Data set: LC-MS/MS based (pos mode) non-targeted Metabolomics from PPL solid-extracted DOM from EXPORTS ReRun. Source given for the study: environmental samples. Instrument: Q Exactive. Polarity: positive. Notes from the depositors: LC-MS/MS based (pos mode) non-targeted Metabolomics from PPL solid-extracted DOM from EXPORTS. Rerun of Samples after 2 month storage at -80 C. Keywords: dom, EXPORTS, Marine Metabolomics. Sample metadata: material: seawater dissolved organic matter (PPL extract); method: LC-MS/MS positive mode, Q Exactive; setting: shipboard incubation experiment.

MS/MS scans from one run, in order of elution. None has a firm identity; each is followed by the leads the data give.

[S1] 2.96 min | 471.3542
++++, 50-100%: 471.354 [precursor] / 114.092 [C6H12NO+ (piece *C(=O)CCCCCN)]
+++, 15-50%: 228.159 [C12H22NO3+ (piece *CCCCCC(=O)NCCCCCC(=O)O)] / 358.270 [C18H36N3O4+ (piece *NCCCCCC(=O)NCCCCCC(=O)NCCCCCC(=O)O)] / 227.175 [C12H23N2O2+ (piece *C(=O)CCCCCNC(=O)CCCCCN)] / 74.097 [C4H12N+ (piece *CCCCN)] / 209.165 [C12H21N2O+] / 245.186 [C12H25N2O3+ (piece *NCCCCCC(=O)NCCCCCC(=O)O)]
++, 4-15%: 96.081 [C6H10N+] / 453.344 [C24H45N4O4+ (H2O lost)] / 341.243 / 322.249 [C18H32N3O2+] / 340.260 [C18H34N3O3+ (piece *C(=O)CCCCCNC(=O)CCCCCNC(=O)CCCCCN)] / 132.102 [C6H14NO2+ (piece *NCCCCCC(=O)O)] / 454.328 [C24H44N3O5+ (NH3 lost)] / 219.261 / 113.108 [C6H13N2+]
+, 0-4%: 100.112 [C6H14N+] / 69.070 [C5H9+] / 226.191 [C12H24N3O+] / 210.149 [C12H20NO2+] / 435.334 [C24H43N4O3+ (2 H2O lost)] / 79.055 [C6H7+] / 57.071 / 97.065 / 75.100 / 115.075 / 371.115
ID: [M+H]+ of C24H46N4O5, probably NCCCCCC(=O)NCCCCCC(=O)NCCCCCC(=O)NCCCCCC(=O)O. Class: Fatty Acyls.
Structure candidates for C24H46N4O5 [M+H]+, most likely first: 76% NCCCCCC(=O)NCCCCCC(=O)NCCCCCC(=O)NCCCCCC(=O)O; 24% not listed

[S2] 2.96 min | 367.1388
++++, 50-100%: 74.097
+++, 15-50%: 367.142 [precursor] / 349.136 / 229.086 [C14H13O3+] / 215.106 [C14H15O2+] / 201.091 [C13H13O2+] / 303.126 / 257.118 [C16H17O3+] / 285.112 [C17H17O4+ (CH6O4 lost)] / 157.101 [C12H13+]
++, 4-15%: 189.091 [C12H13O2+] / 303.086 / 243.102 [C15H15O3+] / 173.096 [C12H13O+] / 321.137 / 199.112 [C14H15O+] / 147.080 [C10H11O+] / 145.101 [C11H13+] / 187.112 [C13H15O+] / 231.102 [C14H15O3+] / 197.096 [C14H13O+] / 203.106 [C13H15O2+] / 57.071 [C4H9+] / 161.096 [C11H13O+] / 171.081 [C12H11O+] / 331.120 / 215.071 [C13H11O3+] / 185.096 [C13H13O+]
ID: Ion C18H23O8+, likely [M+H]+ of C18H22O8; structure open.

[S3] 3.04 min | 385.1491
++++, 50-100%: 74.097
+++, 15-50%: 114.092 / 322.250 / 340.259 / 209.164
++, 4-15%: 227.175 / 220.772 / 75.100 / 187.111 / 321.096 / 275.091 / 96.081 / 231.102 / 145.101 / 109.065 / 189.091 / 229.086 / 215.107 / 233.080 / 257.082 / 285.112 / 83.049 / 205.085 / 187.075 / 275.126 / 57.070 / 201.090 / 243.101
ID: Ion formula C18H25O9+; adduct and structure open. This scan alone may not settle the call. Much of the strong signal is not assigned to this ion.
